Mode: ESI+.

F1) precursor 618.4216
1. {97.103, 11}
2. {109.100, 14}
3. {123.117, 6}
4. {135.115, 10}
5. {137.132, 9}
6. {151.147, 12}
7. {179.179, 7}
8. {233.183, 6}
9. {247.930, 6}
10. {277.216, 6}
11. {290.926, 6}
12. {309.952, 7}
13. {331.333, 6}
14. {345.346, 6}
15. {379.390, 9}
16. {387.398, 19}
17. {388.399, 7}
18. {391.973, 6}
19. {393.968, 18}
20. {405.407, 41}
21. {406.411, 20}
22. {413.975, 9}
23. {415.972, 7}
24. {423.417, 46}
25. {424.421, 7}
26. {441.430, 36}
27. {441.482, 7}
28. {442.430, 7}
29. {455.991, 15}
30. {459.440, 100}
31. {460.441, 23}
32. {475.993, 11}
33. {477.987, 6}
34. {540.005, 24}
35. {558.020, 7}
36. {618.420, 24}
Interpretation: The ion is C32H60NO10+. This scan alone may not settle the call. RT 6.6 min.

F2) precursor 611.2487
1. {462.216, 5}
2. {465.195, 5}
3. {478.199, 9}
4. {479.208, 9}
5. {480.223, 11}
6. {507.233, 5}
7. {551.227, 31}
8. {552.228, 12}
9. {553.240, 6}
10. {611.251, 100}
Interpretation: Mass differences fit C2H4O2 to 551.227, C5H8O4 to 479.208. RT 6.0 min.

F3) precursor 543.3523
1. {95.086, 10} C7H11+
2. {105.070, 7} C8H9+
3. {107.085, 11} C8H11+
4. {109.101, 14} C8H13+
5. {119.087, 5}
6. {121.102, 22} C9H13+
7. {123.117, 5} C9H15+
8. {131.087, 4}
9. {133.102, 7}
10. {135.116, 17} C10H15+
11. {136.120, 6}
12. {145.102, 7} C11H13+
13. {147.115, 9}
14. {149.135, 8}
15. {159.118, 11}
16. {161.131, 14} C12H17+
17. {163.150, 5}
18. {173.131, 8}
19. {175.147, 5} C13H19+
20. {177.165, 7} C13H21+
21. {187.149, 5} C14H19+
22. {189.163, 5} C14H21+
23. {207.174, 6} C14H23O+
24. {245.179, 5}
25. {261.256, 5}
26. {271.241, 10} C20H31+
27. {289.251, 100} C20H33O+
28. {290.253, 28}
29. {291.267, 7} C20H35O+
30. {363.291, 16} C23H39O3+
31. {381.298, 86} C23H41O4+
32. {382.300, 28}
33. {383.308, 5}
34. {397.271, 8} C26H37O3+
35. {415.283, 5} C26H39O4+
36. {525.342, 9} C29H49O8+ (H2O lost)
Interpretation: Tentative composition C29H51O9+. RT 6.0 min.

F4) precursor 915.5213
1. {210.148, 2} C12H20NO2+
2. {211.152, 1}
3. {413.249, 1}
4. {509.289, 1}
5. {887.522, 1} C47H72N6NaO9+ (CO lost)
6. {894.538, 2}
7. {895.540, 2}
8. {915.522, 100} C48H72N6NaO10+ precursor
Interpretation: Likely formula C48H72N6O10 ([M+Na]+, ion C48H72N6NaO10+). Likely class: Peptidomimetics. This ion alone may not settle the call. RT 6.0 min.

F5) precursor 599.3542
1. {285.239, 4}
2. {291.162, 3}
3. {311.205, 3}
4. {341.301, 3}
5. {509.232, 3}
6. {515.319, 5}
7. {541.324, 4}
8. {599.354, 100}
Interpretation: The ion is C33H52NaO8+. This ion alone may not settle the call. RT 6.5 min.

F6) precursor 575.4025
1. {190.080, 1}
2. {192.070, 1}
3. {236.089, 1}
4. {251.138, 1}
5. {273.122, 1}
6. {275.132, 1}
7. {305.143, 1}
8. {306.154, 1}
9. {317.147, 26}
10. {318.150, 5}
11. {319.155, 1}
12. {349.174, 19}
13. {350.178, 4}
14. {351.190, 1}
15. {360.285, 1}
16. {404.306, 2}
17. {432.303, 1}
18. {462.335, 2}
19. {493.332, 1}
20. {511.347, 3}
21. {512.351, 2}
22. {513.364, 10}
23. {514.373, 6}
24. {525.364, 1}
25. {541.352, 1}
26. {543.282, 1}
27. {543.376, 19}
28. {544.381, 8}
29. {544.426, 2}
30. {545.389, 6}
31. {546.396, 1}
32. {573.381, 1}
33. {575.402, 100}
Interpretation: Mass differences fit CH2O to 545.389, CH4O to 543.376. RT 6.6 min.

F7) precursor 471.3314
1. {118.078, 6}
2. {119.049, 6} C8H7O+
3. {121.064, 29} C8H9O+
4. {133.085, 17}
5. {135.090, 7}
6. {135.114, 4}
7. {147.081, 11} C10H11O+
8. {149.097, 5}
9. {163.114, 3}
10. {165.091, 19} C10H13O2+
11. {165.122, 3}
12. {177.111, 32}
13. {178.115, 5}
14. {191.105, 5} C12H15O2+
15. {209.117, 8} C12H17O3+
16. {210.120, 14}
17. {233.189, 27} C16H25O+
18. {235.129, 5}
19. {253.141, 5}
20. {271.155, 8} C14H23O5+
21. {277.215, 29} C18H29O2+
22. {278.219, 9}
23. {297.185, 5}
24. {315.179, 8} C16H27O6+
25. {321.240, 6}
26. {359.206, 100} C18H31O7+
27. {360.208, 17}
28. {360.263, 5}
29. {361.217, 5}
30. {427.306, 4} C24H43O6+ (C2H4O lost)
31. {471.330, 60} C26H47O7+ precursor
Interpretation: [M+H]+ of C26H46O7; best candidate, uncertain: CC(C)(C)CC(C)(C)c1ccc(OCCOCCOCCOCCOCCOCCO)cc1. Likely class: Benzene and substituted derivatives. RT 5.5 min.
Candidates for C26H46O7 [M+H]+, with the chance of each: CC(C)(C)CC(C)(C)c1ccc(OCCOCCOCCOCCOCCOCCO)cc1, p=59%; something else, p=41%

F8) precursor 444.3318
1. {121.064, 17} C8H9O+
2. {122.067, 4}
3. {133.087, 15}
4. {135.088, 8}
5. {147.084, 7}
6. {149.134, 4}
7. {165.091, 12} C10H13O2+
8. {177.112, 10}
9. {209.116, 11} C12H17O3+
10. {227.122, 8}
11. {233.191, 10} C16H25O+ from *CCOc1ccc(C(C)(C)CC(C)(C)C)cc1
12. {234.193, 5}
13. {259.203, 9}
14. {277.220, 7}
15. {315.181, 97} C16H27O6+ from *c1ccc(OCCOCCOCCOCCOCCO)cc1
16. {316.183, 18}
17. {317.183, 13}
18. {321.241, 9}
19. {322.243, 4}
20. {427.305, 100} C24H43O6+ (NH3 lost)
21. {428.309, 35}
22. {429.309, 10}
23. {444.330, 29} C24H46NO6+ precursor
Interpretation: [M+NH4]+ of C24H42O6, probably CC(C)(C)CC(C)(C)c1ccc(OCCOCCOCCOCCOCCO)cc1. Likely class: Benzene and substituted derivatives. RT 5.5 min.
Candidates for C24H42O6 [M+NH4]+, with the chance of each: CC(C)(C)CC(C)(C)c1ccc(OCCOCCOCCOCCOCCO)cc1, p=74%; CCCCCC(C)(C)c1ccc(OCCOCCOCCOCCOCCO)cc1, p=5%; something else, p=21%

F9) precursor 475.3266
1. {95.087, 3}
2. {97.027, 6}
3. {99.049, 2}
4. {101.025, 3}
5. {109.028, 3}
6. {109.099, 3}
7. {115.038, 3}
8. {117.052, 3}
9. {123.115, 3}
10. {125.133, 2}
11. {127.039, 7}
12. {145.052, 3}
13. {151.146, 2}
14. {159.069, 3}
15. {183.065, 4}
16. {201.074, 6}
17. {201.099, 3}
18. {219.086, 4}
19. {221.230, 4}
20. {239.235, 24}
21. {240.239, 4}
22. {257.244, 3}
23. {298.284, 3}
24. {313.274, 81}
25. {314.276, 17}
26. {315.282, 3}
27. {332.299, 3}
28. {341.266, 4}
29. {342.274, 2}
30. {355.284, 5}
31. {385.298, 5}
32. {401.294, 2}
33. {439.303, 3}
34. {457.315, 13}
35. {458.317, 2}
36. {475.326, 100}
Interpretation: Tentative formulas, best first: C24H44N4NaO4+, score 0.09. Mass differences fit H2O to 457.315, C6H10O5 to 313.274. RT 5.8 min.

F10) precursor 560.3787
1. {92.061, 5}
2. {105.069, 14} C8H9+
3. {107.086, 15} C8H11+
4. {119.083, 8}
5. {121.101, 14} C9H13+
6. {133.101, 5} C10H13+
7. {135.116, 18} C10H15+
8. {137.130, 11}
9. {149.132, 7} C11H17+
10. {151.112, 4} C10H15O+
11. {156.036, 5}
12. {161.130, 6}
13. {163.146, 5}
14. {164.149, 7}
15. {165.127, 8} C11H17O+
16. {173.134, 9}
17. {177.162, 9}
18. {178.160, 4} C12H20N+
19. {187.145, 9}
20. {191.170, 4}
21. {205.161, 4}
22. {207.176, 7}
23. {219.180, 4}
24. {233.195, 6}
25. {247.208, 5}
26. {261.255, 7}
27. {271.243, 12} C20H31+
28. {272.246, 9}
29. {289.252, 71} C20H33O+
30. {290.254, 31}
31. {291.262, 4}
32. {326.241, 4}
33. {363.294, 17} C26H37N+•
34. {381.300, 100} C23H41O4+
35. {382.304, 39}
36. {383.306, 7}
Interpretation: Likely formula C29H50O9 ([M+NH4]+, ion C29H54NO9+). RT 6.0 min.

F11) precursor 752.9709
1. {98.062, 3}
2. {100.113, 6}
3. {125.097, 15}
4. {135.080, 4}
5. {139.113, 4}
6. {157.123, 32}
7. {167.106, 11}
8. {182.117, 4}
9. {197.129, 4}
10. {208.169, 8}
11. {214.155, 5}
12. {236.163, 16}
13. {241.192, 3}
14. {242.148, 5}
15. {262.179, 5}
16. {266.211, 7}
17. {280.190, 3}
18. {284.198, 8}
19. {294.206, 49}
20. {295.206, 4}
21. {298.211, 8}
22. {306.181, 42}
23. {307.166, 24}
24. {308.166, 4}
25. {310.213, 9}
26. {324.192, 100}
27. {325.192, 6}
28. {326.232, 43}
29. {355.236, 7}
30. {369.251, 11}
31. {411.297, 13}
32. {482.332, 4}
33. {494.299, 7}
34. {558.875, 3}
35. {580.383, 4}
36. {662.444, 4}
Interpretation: By mass alone: 157.123 C9H17O2+, 125.097 C8H13O+. RT 5.6 min.

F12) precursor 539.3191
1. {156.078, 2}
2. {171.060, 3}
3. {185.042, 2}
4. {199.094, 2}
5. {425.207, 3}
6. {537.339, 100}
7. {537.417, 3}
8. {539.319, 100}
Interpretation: The ion is C27H48NaO9+. This ion alone may not settle the call. RT 5.5 min.

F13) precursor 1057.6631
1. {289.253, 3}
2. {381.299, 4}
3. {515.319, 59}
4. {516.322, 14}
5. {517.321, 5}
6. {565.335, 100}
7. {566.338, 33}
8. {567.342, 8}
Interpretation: Tentative composition C53H89N10O12+. This ion alone may not settle the call. Some main peaks are unassigned, so the spectrum may be mixed. RT 6.0 min.

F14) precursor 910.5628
1. {126.053, 2}
2. {168.101, 6} C9H14NO2+
3. {170.082, 3}
4. {210.149, 100} C12H20NO2+
5. {211.151, 12}
6. {225.158, 9}
7. {270.130, 5}
8. {271.138, 3}
9. {285.141, 2}
10. {315.194, 4}
11. {369.236, 2}
12. {397.232, 11}
13. {398.236, 4}
14. {412.243, 40}
15. {413.249, 17}
16. {414.250, 2}
17. {434.215, 2}
18. {509.298, 9}
19. {510.301, 2}
20. {684.395, 6}
21. {686.397, 2}
22. {865.546, 12} C47H73N6O9+ (CH3NO lost)
23. {866.546, 6}
24. {867.554, 4} C47H75N6O9+ (HNCO lost)
25. {893.536, 78} C48H73N6O10+ (NH3 lost)
26. {894.538, 52} C47H72N7O10+ (CH4 lost)
27. {895.538, 17}
28. {896.534, 4}
Interpretation: Likely formula C48H72N6O10 ([M+NH4]+, ion C48H76N7O10+). Likely class: Peptidomimetics. RT 6.0 min.
Candidates for C48H72N6O10 [M+NH4]+, with the chance of each: Homodolastatin 16, CCC(C)C1C(=O)N2CCCC2C(=O)NC(C(C)Cc2ccccc2)C(=O)N2CCCC2C(=O)NC(C(C)C)C(C)C(=O)OC(C)C(=O)N2CCCC2C(=O)OC(C(C)C)C(=O)N1C, p=15%; CCC(C)C1OC(=O)C2CCCN2C(=O)C(C)OC(=O)C(C)C(C(C)C)NC(=O)C2CCCN2C(=O)C(C(C)Cc2ccccc2)NC(=O)C2CCCN2C(=O)C(C(C)C)N(C)C1=O (in silico), p=5%; CCC(C)C1C(=O)N2CCCC2C(=O)NC(C(C)Cc2ccccc2)C(=O)C2CCC(N2)C(=O)NC(C(C)C)C(C)C(=O)OC(C)C(=O)N2CCCC2C(=O)OC(C(C)C)C(=O)N1C, p=4%; something else, p=76%

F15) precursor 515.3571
1. {97.027, 7}
2. {109.101, 9} C8H13+
3. {121.065, 13} C8H9O+
4. {121.101, 8} C9H13+
5. {123.117, 10} C9H15+
6. {133.088, 17}
7. {135.116, 8} C10H15+
8. {147.080, 8} C10H11O+
9. {149.134, 9}
10. {161.130, 10}
11. {165.090, 15} C10H13O2+
12. {165.164, 7} C12H21+
13. {175.150, 10}
14. {177.111, 21}
15. {209.117, 12} C12H17O3+
16. {221.137, 8}
17. {233.191, 23} C16H25O+
18. {245.226, 54} C18H29+
19. {246.228, 12}
20. {263.237, 100} C18H31O+
21. {264.240, 19}
22. {265.250, 8}
23. {277.216, 24} C18H29O2+
24. {278.217, 7}
25. {297.172, 7}
26. {321.241, 11} C20H33O3+
27. {337.272, 36} C21H37O3+
28. {355.281, 19}
29. {356.286, 7}
30. {359.207, 8} C18H31O7+
31. {371.264, 9}
32. {403.232, 33} C20H35O8+
33. {404.242, 9}
34. {499.326, 15} C27H47O8+ (CH4 lost)
35. {513.304, 12}
36. {515.358, 39} C28H51O8+ precursor
Interpretation: [M+H]+ of C28H50O8; best candidate, uncertain: CC(C)(C)CC(C)(C)c1ccc(OCCOCCOCCOCCOCCOCCOCCO)cc1. Likely class: Benzene and substituted derivatives. This scan alone may not settle the call. RT 5.5 min.
Candidates for C28H50O8 [M+H]+, with the chance of each: CC(C)(C)CC(C)(C)c1ccc(OCCOCCOCCOCCOCCOCCOCCO)cc1, p=58%; something else, p=42%

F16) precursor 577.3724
1. {119.071, 8} C5H11O3+
2. {135.081, 25} C9H11O+
3. {173.095, 26}
4. {175.133, 5} C9H19O3+
5. {235.130, 8}
6. {253.136, 9}
7. {309.207, 100} C18H29O4+
8. {310.210, 14}
9. {315.137, 11} C22H19O2+
10. {319.159, 7}
11. {385.168, 5}
12. {574.392, 6}
Interpretation: Tentative composition C33H53O8+. This ion alone may not settle the call. RT 6.5 min.

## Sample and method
Species: Cyanobacteria
MS platform: maXis
Study: Cyanobacteria Plate 32 33 34
MassIVE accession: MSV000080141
